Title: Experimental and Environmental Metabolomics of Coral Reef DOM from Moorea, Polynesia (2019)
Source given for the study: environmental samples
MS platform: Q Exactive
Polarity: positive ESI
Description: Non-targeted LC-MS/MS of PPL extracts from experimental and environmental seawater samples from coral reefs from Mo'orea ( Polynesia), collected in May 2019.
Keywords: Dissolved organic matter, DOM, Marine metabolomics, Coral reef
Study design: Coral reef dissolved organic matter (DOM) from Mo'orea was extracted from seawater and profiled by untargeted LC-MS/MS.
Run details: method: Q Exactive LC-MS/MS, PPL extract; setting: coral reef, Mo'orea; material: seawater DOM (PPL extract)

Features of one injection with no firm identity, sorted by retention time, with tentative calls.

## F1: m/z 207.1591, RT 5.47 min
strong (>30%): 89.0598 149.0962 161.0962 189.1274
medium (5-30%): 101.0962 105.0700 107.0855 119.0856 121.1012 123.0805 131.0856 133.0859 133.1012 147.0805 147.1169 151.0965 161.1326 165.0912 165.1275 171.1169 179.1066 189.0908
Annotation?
Tentatively Triethylene glycol monobutyl ether, CCCCOCCOCCOCCO or a related isomer (C10H22O4, [M+H]+). Some main peaks are unassigned, so the spectrum may be mixed.

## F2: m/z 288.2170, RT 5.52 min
strong (>30%): 125.0962 [C8H13O+] 143.1068 [C8H15O2+] 184.1697 [C11H22NO+] 185.1732 235.1694 [C15H23O2+ loss of 2 H2O + NH3]
medium (5-30%): 93.0700 [C7H9+] 97.0649 [C6H9O+] 99.0806 [C6H11O+] 105.0700 [C8H9+] 107.0856 [C8H11+] 109.0649 [C7H9O+] 109.1013 [C8H13+] 119.0856 [C9H11+] 121.1013 [C9H13+] 127.0754 [C7H11O2+] 133.1012 [C10H13+] 149.0964 [C10H13O+] 159.1170 [C12H15+] 163.1118 195.1379 [C12H19O2+ loss of C3H11NO2] 217.1590 [C15H21O+ loss of H9NO3] 253.1801 [C15H25O3+ loss of H2O + NH3]
Identity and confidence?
Ion formula C15H30NO4+; adduct and structure open. Confidence 0.96.

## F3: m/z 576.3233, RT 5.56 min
strong (>30%): 89.0598 [C4H9O2+] 99.0441 [C5H7O2+] 99.0805 [C6H11O+] 103.0390 [C4H7O3+] 117.0547 [C5H9O3+] 133.0860 [C6H13O3+]
medium (5-30%): 81.0701 [C6H9+] 87.0442 [C4H7O2+] 103.0753 [C5H11O2+] 127.0755 [C7H11O2+] 131.0703 [C6H11O3+] 143.1068 [C8H15O2+] 147.0653 [C6H11O4+] 161.0811 [C7H13O4+] 177.1122 [C8H17O4+] 187.1329 [C10H19O3+] 541.3264 559.3260
weak (<5%): 107.0704 [C4H11O3+] 205.1068 [C9H17O5+] 231.1589 [C12H23O4+] 249.1336
What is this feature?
C24H50NO14+; most likely C24H46O14 as [M+NH4]+. No structure assigned. Confidence 0.80.

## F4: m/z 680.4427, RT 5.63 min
strong (>30%): 89.0597 [C4H9O2+] 133.0859 [C6H13O3+]
medium (5-30%): 81.0700 [C6H9+] 87.0441 [C4H7O2+] 99.0804 [C6H11O+] 177.1121 [C8H17O4+] 663.4160 [C30H63O15+ loss of NH3]
weak (<5%): 103.0753 107.0703 113.0961 [C7H13O+] 131.0703 [C6H11O3+] 143.1067 [C8H15O2+] 151.0967 175.0965 187.1328 195.1226 221.1382 231.1591 239.1489 283.1753 327.2011 371.2280
What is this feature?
Tentatively OCCOCCOCCOCCOCCOCCOCCCCOCCOCCOCCOCCOCCOCCOCCO or a related isomer (C30H62O15, [M+NH4]+). Class: Organooxygen compounds. Confidence 0.52.
Ranked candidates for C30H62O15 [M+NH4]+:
  CCOCCOCCOCCOCCOCCOCCOCCOCCOCCOCCOCCOCCOCCOCCO (30%)
  OCCOCCOCCOCCOCCOCCOCCCCOCCOCCOCCOCCOCCOCCOCCO (17%)
  something else (53%)

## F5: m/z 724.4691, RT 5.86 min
strong (>30%): 89.0598 [C4H9O2+] 133.0859 [C6H13O3+]
medium (5-30%): 81.0700 [C6H9+] 87.0442 [C4H7O2+] 99.0805 [C6H11O+] 113.0961 [C7H13O+] 131.0704 [C6H11O3+] 143.1067 [C8H15O2+] 177.1122 [C8H17O4+] 231.1591 [C12H23O4+]
weak (<5%): 85.0648 103.0753 107.0704 151.0966 175.0966 187.1329 [C10H19O3+] 195.1228 221.1384 239.1491 [C10H23O6+] 275.1855 283.1755 707.4431
Best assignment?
Tentative composition C32H70NO16+. Confidence 0.59.
Ranked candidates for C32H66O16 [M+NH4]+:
  OCCOCCOCCOCCOCCOCCOCCOCCCCOCCOCCOCCOCCOCCOCCOCCO (in silico) (11%)
  CCOCCOCCOCCOCCOCCOCCOCCOCCOCCOCCOCCOCCOCCOCCOCCO (4%)
  something else (85%)

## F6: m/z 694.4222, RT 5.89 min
strong (>30%): 89.0598 [C4H9O2+] 103.0390 [C4H7O3+] 133.0860 [C6H13O3+]
medium (5-30%): 81.0701 [C6H9+] 87.0442 [C4H7O2+] 99.0805 [C6H11O+] 131.0702 [C6H11O3+] 143.1068 [C8H15O2+] 147.0653 [C6H11O4+] 177.1122 [C8H17O4+] 231.1591 [C12H23O4+]
weak (<5%): 86.0965 103.0753 [C5H11O2+] 107.0705 113.0960 151.0968 175.0971 187.1329 [C10H19O3+] 195.1231 239.1494 [C10H23O6+] 275.1861 677.3961
Identity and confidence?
C30H64NO16+; most likely C30H60O16 as [M+NH4]+. No structure assigned. Confidence 0.80.

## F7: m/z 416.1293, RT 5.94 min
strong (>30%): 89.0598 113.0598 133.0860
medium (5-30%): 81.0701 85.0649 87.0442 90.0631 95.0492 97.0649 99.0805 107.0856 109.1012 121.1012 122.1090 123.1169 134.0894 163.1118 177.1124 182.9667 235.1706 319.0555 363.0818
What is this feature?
Candidate ion formulas, none certain: C12H28NNaO11P+ 0.12; C16H22N3O10+ 0.09. Fragments with one fitting formula: 163.1118 C11H15O+, 133.0860 C6H13O3+, 123.1169 C9H15+, 121.1012 C9H13+, 113.0598 C6H9O2+, 109.1012 C8H13+, 107.0856 C8H11+, 99.0805 C6H11O+, 97.0649 C6H9O+, 95.0492 C6H7O+, 89.0598 C4H9O2+, 87.0442 C4H7O2+, 85.0649 C5H9O+, 81.0701 C6H9+.

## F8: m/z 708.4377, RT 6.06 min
strong (>30%): 89.0598 [C4H9O2+] 99.0441 [C5H7O2+] 133.0860 [C6H13O3+]
medium (5-30%): 81.0701 [C6H9+] 87.0442 [C4H7O2+] 99.0805 [C6H11O+] 117.0546 [C5H9O3+] 143.1068 [C8H15O2+] 161.0809 [C7H13O4+] 177.1122 [C8H17O4+]
weak (<5%): 103.0389 113.0961 [C7H13O+] 131.0704 [C6H11O3+] 151.0966 175.0963 187.1329 195.1225 205.1072 [C9H17O5+] 221.1385 231.1595 [C12H23O4+] 239.1492 275.1854
Annotation?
C31H66NO16+; most likely C31H62O16 as [M+NH4]+. No structure assigned. Confidence 0.88.

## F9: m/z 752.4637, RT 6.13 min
strong (>30%): 89.0598 [C4H9O2+] 99.0441 [C5H7O2+] 133.0860 [C6H13O3+]
medium (5-30%): 81.0700 [C6H9+] 87.0441 [C4H7O2+] 99.0805 [C6H11O+] 113.0961 [C7H13O+] 117.0546 [C5H9O3+] 131.0703 [C6H11O3+] 143.1067 [C8H15O2+] 161.0809 [C7H13O4+] 177.1122 [C8H17O4+] 205.1071 [C9H17O5+] 231.1595 [C12H23O4+]
weak (<5%): 103.0390 151.0964 175.0965 187.1329 [C10H19O3+] 195.1226 221.1388 239.1490 249.1334
Annotation?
C33H70NO17+; most likely C33H66O17 as [M+NH4]+. No structure assigned. Confidence 0.88.

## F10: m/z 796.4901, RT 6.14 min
strong (>30%): 89.0598 [C4H9O2+] 99.0441 [C5H7O2+] 133.0859 [C6H13O3+]
medium (5-30%): 81.0700 [C6H9+] 87.0442 [C4H7O2+] 99.0805 [C6H11O+] 103.0390 [C4H7O3+] 117.0547 [C5H9O3+] 131.0702 [C6H11O3+] 143.1068 [C8H15O2+] 161.0811 [C7H13O4+] 177.1122 [C8H17O4+]
weak (<5%): 103.0754 107.0702 113.0961 117.0909 175.0969 187.1324 205.1074 [C9H17O5+] 231.1602 249.1333 283.1751
What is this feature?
C35H74NO18+; most likely C35H70O18 as [M+NH4]+. No structure assigned. Confidence 0.71.

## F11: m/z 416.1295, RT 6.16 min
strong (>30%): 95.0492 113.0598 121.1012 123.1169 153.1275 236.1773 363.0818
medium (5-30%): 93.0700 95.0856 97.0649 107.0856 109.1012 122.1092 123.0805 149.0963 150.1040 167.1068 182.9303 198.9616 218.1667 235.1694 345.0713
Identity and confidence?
Candidate ion formulas, none certain: C12H28NNaO11P+ 0.10. Fragments with one fitting formula: 167.1068 C10H15O2+, 153.1275 C10H17O+, 149.0963 C10H13O+, 123.1169 C9H15+, 123.0805 C8H11O+, 121.1012 C9H13+, 113.0598 C6H9O2+, 109.1012 C8H13+, 107.0856 C8H11+, 97.0649 C6H9O+, 95.0856 C7H11+, 95.0492 C6H7O+, 93.0700 C7H9+.

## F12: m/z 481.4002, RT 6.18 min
strong (>30%): 89.0598 133.0860 140.1434 [C9H18N+] 481.4002 [C28H53N2O4+ precursor]
medium (5-30%): 81.0700 [C6H9+] 87.0442 [C4H7O2+] 99.0805 [C6H11O+] 123.1168 [C9H15+] 177.1122 342.2642 [C19H36NO4+]
weak (<5%): 84.0809 85.0649 90.0631 113.0962 131.0704 [C6H11O3+] 143.1066 175.0968 221.1385 239.1489 283.1750 327.2018 371.2274
Annotation?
Likely Bis(2,2,6,6-tetramethyl-4-piperidyl)sebacate, CC1(C)CC(OC(=O)CCCCCCCCC(=O)OC2CC(C)(C)NC(C)(C)C2)CC(C)(C)N1 or a close isomer (C28H52N2O4, [M+H]+). Class: Fatty Acyls. Confidence 0.71.

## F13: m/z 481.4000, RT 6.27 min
strong (>30%): 89.0598 133.0859
medium (5-30%): 81.0701 [C6H9+] 87.0442 [C4H7O2+] 99.0805 [C6H11O+] 140.1434 [C9H18N+] 143.1068 [C8H15O2+] 177.1122 481.4002 [C28H53N2O4+ precursor]
weak (<5%): 90.0630 107.0703 113.0960 123.1167 131.0703 [C6H11O3+] 134.0893 151.0961 187.1330 195.1227 239.1490 283.1754 327.2015 342.2641
Annotation?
Likely Bis(2,2,6,6-tetramethyl-4-piperidyl)sebacate, CC1(C)CC(OC(=O)CCCCCCCCC(=O)OC2CC(C)(C)NC(C)(C)C2)CC(C)(C)N1 or a close isomer (C28H52N2O4, [M+H]+). Class: Fatty Acyls. Confidence 0.71.

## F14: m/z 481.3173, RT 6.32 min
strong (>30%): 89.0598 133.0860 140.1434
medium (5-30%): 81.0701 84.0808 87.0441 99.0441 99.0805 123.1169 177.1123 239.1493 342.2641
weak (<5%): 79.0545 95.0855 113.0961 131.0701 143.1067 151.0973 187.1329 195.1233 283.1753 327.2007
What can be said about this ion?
Fragments with one fitting formula: 140.1434 C9H18N+, 133.0860 C6H13O3+, 123.1169 C9H15+, 99.0805 C6H11O+, 99.0441 C5H7O2+, 89.0598 C4H9O2+, 87.0441 C4H7O2+, 84.0808 C5H10N+, 81.0701 C6H9+.

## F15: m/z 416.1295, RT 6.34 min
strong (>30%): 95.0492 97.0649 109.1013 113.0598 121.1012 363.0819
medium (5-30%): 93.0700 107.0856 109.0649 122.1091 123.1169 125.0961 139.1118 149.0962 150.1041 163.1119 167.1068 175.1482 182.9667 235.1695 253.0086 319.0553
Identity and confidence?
Candidate ion formulas, none certain: C16H22N3O10+ 0.41. Fragments with one fitting formula: 167.1068 C10H15O2+, 163.1119 C11H15O+, 149.0962 C10H13O+, 139.1118 C9H15O+, 125.0961 C8H13O+, 123.1169 C9H15+, 121.1012 C9H13+, 113.0598 C6H9O2+, 109.1013 C8H13+, 109.0649 C7H9O+, 107.0856 C8H11+, 97.0649 C6H9O+, 95.0492 C6H7O+, 93.0700 C7H9+.

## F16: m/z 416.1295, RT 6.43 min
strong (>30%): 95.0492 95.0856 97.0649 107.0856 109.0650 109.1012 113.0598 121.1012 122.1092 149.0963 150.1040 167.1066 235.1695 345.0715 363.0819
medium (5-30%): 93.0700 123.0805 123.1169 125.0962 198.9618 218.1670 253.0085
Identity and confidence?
Candidate ion formulas, none certain: C12H28NNaO11P+ 0.09. Fragments with one fitting formula: 149.0963 C10H13O+, 125.0962 C8H13O+, 123.1169 C9H15+, 123.0805 C8H11O+, 121.1012 C9H13+, 113.0598 C6H9O2+, 109.1012 C8H13+, 109.0650 C7H9O+, 107.0856 C8H11+, 97.0649 C6H9O+, 95.0856 C7H11+, 95.0492 C6H7O+, 93.0700 C7H9+.

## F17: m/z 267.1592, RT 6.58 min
strong (>30%): 249.1102
medium (5-30%): 93.0699 [C7H9+] 99.0441 [C5H7O2+] 107.0855 [C8H11+] 109.0648 [C7H9O+] 119.0856 [C9H11+] 121.1011 [C9H13+] 123.0804 [C8H11O+] 133.1011 [C10H13+] 137.0961 [C9H13O+] 145.1012 [C11H13+] 149.0961 [C10H13O+] 159.1168 [C12H15+] 165.1275 [C11H17O+] 189.1274 [C13H17O+ loss of C2H6O3] 203.1430 [C14H19O+ loss of CH2O2 + H2O] 207.1378 [C13H19O2+ loss of C2H4O2] 221.1173 [C13H17O3+ loss of C2H6O] 231.1017 231.1382 [C15H19O2+ loss of 2 H2O] 249.1472 250.1800
Which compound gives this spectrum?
Ion formula C15H23O4+; adduct and structure open. Confidence 0.99.
Ranked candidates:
  CC1=COC2OC3(C)CCC4C(C)CCC1C24OO3 as [M+H]+ (15%)
  Dihydroartemisinin, CC1CCC2C(C)C(O)OC3OC4(C)CCC1C32OO4 as [M+H-H2O]+ (6%)
  Deoxyartemisinin, CC1CCC2C(C)C(=O)OC3OC4(C)CCC1C32O4 as [M+H]+ (3%)
  something else (76%)

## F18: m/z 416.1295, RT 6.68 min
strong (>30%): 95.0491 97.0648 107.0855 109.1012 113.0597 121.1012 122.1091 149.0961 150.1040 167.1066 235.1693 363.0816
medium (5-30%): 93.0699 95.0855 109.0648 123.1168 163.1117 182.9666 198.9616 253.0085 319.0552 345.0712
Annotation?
Candidate ion formulas, none certain: C12H28NNaO11P+ 0.10. Fragments with one fitting formula: 163.1117 C11H15O+, 149.0961 C10H13O+, 123.1168 C9H15+, 121.1012 C9H13+, 113.0597 C6H9O2+, 109.1012 C8H13+, 109.0648 C7H9O+, 107.0855 C8H11+, 97.0648 C6H9O+, 95.0855 C7H11+, 95.0491 C6H7O+, 93.0699 C7H9+.

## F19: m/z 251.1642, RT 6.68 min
strong (>30%): 93.0699 [C7H9+] 97.0649 [C6H9O+] 99.0441 [C5H7O2+] 107.0855 [C8H11+] 109.0649 [C7H9O+] 119.0856 [C9H11+] 123.0805 [C8H11O+] 133.1012 [C10H13+] 137.0961 [C9H13O+] 145.1013 [C11H13+] 147.1169 [C11H15+] 159.1169 [C12H15+ loss of C3H8O3] 169.1224 [C10H17O2+ loss of C5H6O] 173.1326 [C13H17+ loss of C2H6O3] 175.1118 [C12H15O+ loss of C3H8O2] 179.1067 [C11H15O2+ loss of C4H8O] 191.1432 [C13H19O+ loss of C2H4O2] 215.1432 [C15H19O+ loss of 2 H2O] 233.1174 233.1538 [C15H21O2+ loss of H2O] 236.1230 251.1643 [C15H23O3+ precursor]
What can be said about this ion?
C15H23O3+; most likely C15H22O3 as [M+H]+. No structure assigned. Confidence 0.77.

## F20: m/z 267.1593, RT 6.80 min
strong (>30%): 107.0856 [C8H11+] 109.0649 [C7H9O+] 121.1012 [C9H13+] 137.0961 [C9H13O+] 145.1012 [C11H13+] 163.1118 [C11H15O+] 189.1274 [C13H17O+ loss of C2H6O3] 207.1380 [C13H19O2+ loss of C2H4O2] 249.1494 [C15H21O3+ loss of H2O] 250.1803
medium (5-30%): 96.0808 114.0914 119.0856 [C9H11+] 123.0805 [C8H11O+] 133.1013 [C10H13+] 147.1169 [C11H15+] 149.0962 [C10H13O+] 161.1326 [C12H17+] 165.1274 [C11H17O+] 191.1066 [C12H15O2+ loss of C3H8O2] 221.1539 [C14H21O2+ loss of CH2O2] 231.1382 [C15H19O2+ loss of 2 H2O]
Best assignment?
Ion formula C15H23O4+; adduct and structure open. Confidence 1.00.

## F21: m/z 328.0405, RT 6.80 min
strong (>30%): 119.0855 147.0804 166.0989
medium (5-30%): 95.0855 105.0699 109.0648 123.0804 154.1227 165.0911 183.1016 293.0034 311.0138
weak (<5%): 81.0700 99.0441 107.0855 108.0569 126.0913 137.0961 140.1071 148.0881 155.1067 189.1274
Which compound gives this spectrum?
Candidate ion formulas, none certain: C14H15ClNO4S+ 0.44. Fragments with one fitting formula: 123.0804 C8H11O+, 119.0855 C9H11+, 109.0648 C7H9O+, 105.0699 C8H9+, 95.0855 C7H11+.

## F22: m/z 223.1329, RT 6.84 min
strong (>30%): 81.0700 [C6H9+] 95.0491 [C6H7O+] 107.0855 [C8H11+] 109.0648 [C7H9O+] 147.1168 [C11H15+ loss of C2H4O3] 165.1274 [C11H17O+ loss of C2H2O2] 181.1586
medium (5-30%): 83.0856 [C6H11+] 93.0699 [C7H9+] 95.0855 [C7H11+] 97.0648 [C6H9O+] 99.0440 [C5H7O2+] 105.0335 [C7H5O+] 105.0699 [C8H9+] 111.0804 [C7H11O+] 119.0855 [C9H11+] 121.1011 [C9H13+] 123.0804 [C8H11O+] 123.1167 [C9H15+] 163.1481 165.0910 [C10H13O2+ loss of C3H6O] 223.1346 [C13H19O3+ precursor]
Identity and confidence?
C13H19O3+; most likely C13H18O3 as [M+H]+. No structure assigned. Confidence 0.75.
